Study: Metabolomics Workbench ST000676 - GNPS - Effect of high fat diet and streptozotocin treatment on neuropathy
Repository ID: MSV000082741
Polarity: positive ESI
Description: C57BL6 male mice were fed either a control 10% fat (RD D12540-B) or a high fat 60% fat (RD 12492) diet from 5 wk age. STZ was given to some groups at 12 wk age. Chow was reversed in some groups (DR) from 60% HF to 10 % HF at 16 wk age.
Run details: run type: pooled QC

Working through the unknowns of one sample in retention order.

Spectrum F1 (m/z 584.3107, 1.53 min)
104.106 4
184.073 9
185.074 2
421.232 6
479.331 4 C28H48O4P+
496.340 24
497.342 100 C28H50O5P+ (loss of H2KNO2)
524.326 3
525.235 16 C25H43KO7P+ (loss of C3H9N)
568.318 3
584.310 89 precursor
Annotation?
A weak lead: LPC 20:3, C28H52NO7P, [M+K]+. This ion alone may not settle the call.

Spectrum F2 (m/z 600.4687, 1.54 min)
89.061 3 C4H9O2+
133.086 8 C6H13O3+
177.112 5 C8H17O4+
221.138 2 C10H21O5+
265.164 1
309.191 1
327.201 1
371.227 2 C16H35O9+
415.254 35 C18H39O10+
437.202 3
459.249 5
518.322 13
540.307 1
544.338 1
583.442 6 C30H63O10+ (loss of NH3)
598.553 1
600.468 100 precursor
Best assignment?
[M+NH4]+ of C30H62O10; a weak lead is Polidocanol, CCCCCCCCCCCCOCCOCCOCCOCCOCCOCCOCCOCCOCCO or something close to it. Class: Organooxygen compounds.
Possible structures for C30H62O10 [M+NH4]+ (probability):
- Polidocanol, CCCCCCCCCCCCOCCOCCOCCOCCOCCOCCOCCOCCOCCO 66%
- CCCCCCCCCCC(C)OCCOCCOCCOCCOCCOCCOCCOCCOCCO (in silico) 3%
- not listed 31%

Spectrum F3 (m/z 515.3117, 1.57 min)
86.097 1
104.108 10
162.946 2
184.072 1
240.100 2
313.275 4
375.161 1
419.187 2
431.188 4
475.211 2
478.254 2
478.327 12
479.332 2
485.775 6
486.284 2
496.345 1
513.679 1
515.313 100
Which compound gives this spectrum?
Small ions: 104.108 C5H14NO+, 86.097 C5H12N+. Often a marker: 104.108 (choline); isomers are possible. Formula: undetermined. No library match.

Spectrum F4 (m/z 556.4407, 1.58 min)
89.060 5 C4H9O2+
133.086 10 C6H13O3+
177.112 7 C8H17O4+
184.073 2
185.078 1
221.137 2
265.165 1
283.176 2 C12H27O7+
327.202 2 C14H31O8+
371.228 44 C16H35O9+
480.342 1
497.343 4
498.346 23
526.305 4
526.807 1
539.416 9 C28H59O9+ (loss of NH3)
554.667 1
556.443 100 precursor
Annotation?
[M+NH4]+ of C28H58O9; a weak lead is Octaethylene glycol monododecyl ether, CCCCCCCCCCCCOCCOCCOCCOCCOCCOCCOCCOCCO or something close to it. Class: Organooxygen compounds.
Possible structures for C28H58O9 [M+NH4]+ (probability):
- Octaethylene glycol monododecyl ether, CCCCCCCCCCCCOCCOCCOCCOCCOCCOCCOCCOCCO 57%
- CCCCCCCCCCC(C)OCCOCCOCCOCCOCCOCCOCCOCCO (in silico) 3%
- not listed 40%

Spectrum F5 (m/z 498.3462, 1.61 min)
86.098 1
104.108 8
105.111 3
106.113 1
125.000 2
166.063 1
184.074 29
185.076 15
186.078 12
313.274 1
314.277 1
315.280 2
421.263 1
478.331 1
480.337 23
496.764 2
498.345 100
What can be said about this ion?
Ion formula C24H51NO7P+; adduct and structure open. What was isolated is the M+2 isotope of that ion.

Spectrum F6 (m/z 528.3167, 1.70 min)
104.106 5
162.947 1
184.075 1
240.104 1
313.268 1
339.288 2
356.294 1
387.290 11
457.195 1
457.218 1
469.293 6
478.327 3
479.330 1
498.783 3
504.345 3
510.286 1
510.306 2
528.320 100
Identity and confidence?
Losses from the precursor: H2O to 510.306. Small ions: 104.106 C5H14NO+. Often a marker: 104.106 (choline); isomers are possible. Formula: undetermined. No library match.

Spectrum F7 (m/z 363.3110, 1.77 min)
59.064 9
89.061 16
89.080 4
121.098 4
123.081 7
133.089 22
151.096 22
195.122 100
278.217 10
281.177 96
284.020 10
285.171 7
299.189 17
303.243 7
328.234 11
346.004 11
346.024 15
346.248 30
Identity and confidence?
Ion formula C20H43O5+; adduct and structure open. A better scan would help confirm this.

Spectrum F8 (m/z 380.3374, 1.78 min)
89.060 16
102.128 8
133.085 18
151.096 4
177.112 6
195.122 100 C8H19O5+
363.310 68 C20H43O5+ (loss of NH3)
380.336 51 precursor
Which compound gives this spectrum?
[M+NH4]+ of C20H42O5; probably 3,6,9,12-Tetraoxatetracosan-1-ol, CCCCCCCCCCCCOCCOCCOCCOCCO or a near isomer. Class: Organooxygen compounds.
Possible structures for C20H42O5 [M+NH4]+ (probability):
- 3,6,9,12-Tetraoxatetracosan-1-ol, CCCCCCCCCCCCOCCOCCOCCOCCO 79%
- 2-[2-[2-[2-(3-methylundecoxy)ethoxy]ethoxy]ethoxy]ethanol, CCCCCCCCC(C)CCOCCOCCOCCOCCO 4%
- not listed 17%

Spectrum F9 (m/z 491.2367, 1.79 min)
117.009 4
165.032 8 C5H10O4P+
183.041 18
229.003 39 C5H11O6P2+
379.107 12 C15H25O7P2+
435.171 100 C19H33O7P2+ (loss of C4H8)
491.234 38 precursor
Identity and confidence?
Ion formula probably C23H41O7P2+. Class: Benzene and substituted derivatives.

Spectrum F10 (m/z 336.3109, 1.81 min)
89.060 21
133.087 8
151.097 100 C6H15O4+
319.287 35
336.311 28 precursor
Annotation?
[M+NH4]+ of C18H38O4; probably Triethylene Glycol Monododecyl Ether, CCCCCCCCCCCCOCCOCCOCCO or a near isomer. Class: Organooxygen compounds.
Possible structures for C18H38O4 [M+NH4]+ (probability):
- Triethylene Glycol Monododecyl Ether, CCCCCCCCCCCCOCCOCCOCCO 80%
- 2-[2-[2-(10-methylundecoxy)ethoxy]ethoxy]ethanol, CC(C)CCCCCCCCCOCCOCCOCCO 3%
- not listed 17%

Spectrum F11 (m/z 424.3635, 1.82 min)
89.061 16
133.086 24
151.097 2
177.113 7
195.123 3
239.150 100 C10H23O6+
407.339 59
424.365 91 precursor
What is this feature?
[M+NH4]+ of C22H46O6; probably Laureth-5, CCCCCCCCCCCCOCCOCCOCCOCCOCCO or a near isomer. Class: Organooxygen compounds.
Possible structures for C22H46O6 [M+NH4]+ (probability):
- Laureth-5, CCCCCCCCCCCCOCCOCCOCCOCCOCCO 78%
- CCCCCCCCCCC(C)OCCOCCOCCOCCOCCO 4%
- not listed 18%

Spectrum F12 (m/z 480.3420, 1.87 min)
104.108 4
125.001 2
181.024 3
184.074 4
240.101 3
265.254 2
308.296 7 C20H38NO+
339.291 100 C21H39O3+
419.260 6
462.297 36
Annotation?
Ion formula probably C24H51NO6P+.

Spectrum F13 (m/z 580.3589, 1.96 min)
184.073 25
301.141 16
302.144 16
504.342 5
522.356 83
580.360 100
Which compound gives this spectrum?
Formula candidates: C28H55NO9P+ 0.25. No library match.

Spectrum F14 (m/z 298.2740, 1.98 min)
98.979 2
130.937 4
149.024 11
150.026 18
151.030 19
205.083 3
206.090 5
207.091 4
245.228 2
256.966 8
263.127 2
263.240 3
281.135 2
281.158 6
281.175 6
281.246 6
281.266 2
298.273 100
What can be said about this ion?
Ion formula C18H36NO2+; adduct and structure open. A better scan would help confirm this.

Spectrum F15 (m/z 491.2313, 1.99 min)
117.011 3
147.021 4
165.031 8 C5H10O4P+
183.041 14
229.003 40 C5H11O6P2+
379.107 10 C15H25O7P2+
417.159 2
435.170 100 C19H33O7P2+ (loss of C4H8)
491.231 20 precursor
What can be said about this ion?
Ion formula probably C23H41O7P2+. Class: Benzene and substituted derivatives.

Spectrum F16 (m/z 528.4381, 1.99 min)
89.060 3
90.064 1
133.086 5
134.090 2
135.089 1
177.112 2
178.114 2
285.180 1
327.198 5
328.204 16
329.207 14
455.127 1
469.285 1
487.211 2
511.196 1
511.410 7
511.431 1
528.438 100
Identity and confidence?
Ion formula probably C27H60NO8+. What was isolated is the M+2 isotope of that ion.

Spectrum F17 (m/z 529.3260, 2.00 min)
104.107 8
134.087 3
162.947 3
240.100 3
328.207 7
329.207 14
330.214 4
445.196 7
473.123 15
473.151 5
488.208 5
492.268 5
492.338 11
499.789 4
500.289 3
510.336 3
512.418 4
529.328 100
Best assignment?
Small ions: 104.107 C5H14NO+. Often a marker: 104.107 (choline); isomers are possible. Formula: undetermined. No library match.

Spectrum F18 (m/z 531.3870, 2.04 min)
119.086 14 C9H11+
133.065 3 C9H9O+
235.148 1
263.126 2
307.118 1
397.198 3
411.179 2
472.287 1
473.262 1
531.385 100 precursor
What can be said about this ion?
Ion C27H56NaO8+, likely [M+Na]+ of C27H56O8; structure open. Class: Organooxygen compounds. This ion alone may not settle the call.

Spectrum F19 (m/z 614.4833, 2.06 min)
89.060 2 C4H9O2+
133.085 5 C6H13O3+
177.112 3 C8H17O4+
221.137 1 C10H21O5+
265.164 1
271.263 1
309.190 1
327.203 1
371.228 1 C16H35O9+
415.252 20 C18H39O10+
451.220 3
473.263 5
532.336 12
554.318 1
597.456 8 C31H65O10+ (loss of NH3)
614.484 100 precursor
Annotation?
Ion C31H68NO10+, likely [M+NH4]+ of C31H64O10; structure open.
Possible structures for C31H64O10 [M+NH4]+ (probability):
- CCCCCCCCCCCCCOCCOCCOCCOCCOCCOCCOCCOCCOCCO 17%
- CC(C)CCCCCCCCCCOCCOCCOCCOCCOCCOCCOCCOCCOCCO 7%
- CCCCCCCCCCCC(C)OCCOCCOCCOCCOCCOCCOCCOCCOCCO (in silico) 6%
- not listed 70%

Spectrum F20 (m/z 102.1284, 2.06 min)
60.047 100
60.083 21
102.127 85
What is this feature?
Ion formula probably C6H16N+. Much of the strong signal is not assigned to this ion.

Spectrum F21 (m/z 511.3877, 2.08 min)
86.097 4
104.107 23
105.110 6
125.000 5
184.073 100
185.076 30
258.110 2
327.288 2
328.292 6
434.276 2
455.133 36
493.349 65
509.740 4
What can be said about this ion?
Ion C25H56N2O6P+, likely [M+NH4]+ of C25H52NO6P; structure open.

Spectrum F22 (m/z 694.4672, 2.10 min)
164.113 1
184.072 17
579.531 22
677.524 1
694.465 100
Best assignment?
Ion formula probably C35H69NO10P+.

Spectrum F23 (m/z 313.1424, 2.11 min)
59.062 10
65.039 3
91.054 60 C7H7+
105.033 2
149.023 100 C8H5O3+
170.114 4
193.165 2
205.085 29 C12H13O3+
239.073 7
253.156 3
278.217 4
295.219 4
296.204 7
296.227 10
313.144 56 precursor
Best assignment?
[M+H]+ of C19H20O4; probably Benzyl butyl phthalate, CCCCOC(=O)c1ccccc1C(=O)OCc1ccccc1 or a near isomer. Class: Benzene and substituted derivatives.
Possible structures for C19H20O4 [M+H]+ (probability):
- Benzyl butyl phthalate, CCCCOC(=O)c1ccccc1C(=O)OCc1ccccc1 71%
- not listed 29%

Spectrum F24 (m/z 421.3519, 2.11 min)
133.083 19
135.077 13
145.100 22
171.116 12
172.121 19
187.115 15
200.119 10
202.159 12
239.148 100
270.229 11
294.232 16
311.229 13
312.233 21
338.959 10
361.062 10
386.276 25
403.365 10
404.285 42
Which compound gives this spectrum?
Small ions: 145.100 C11H13+. Formula: undetermined. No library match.

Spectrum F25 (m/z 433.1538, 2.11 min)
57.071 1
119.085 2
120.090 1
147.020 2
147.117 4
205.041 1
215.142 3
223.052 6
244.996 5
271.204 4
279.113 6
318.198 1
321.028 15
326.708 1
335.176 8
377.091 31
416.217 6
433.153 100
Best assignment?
Losses from the precursor: C4H8 to 377.091, H3PO4 to 335.176. Small ions: 147.117 C11H15+, 119.085 C9H11+. Formula candidates: C24H27NaO4P+ 0.10. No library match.
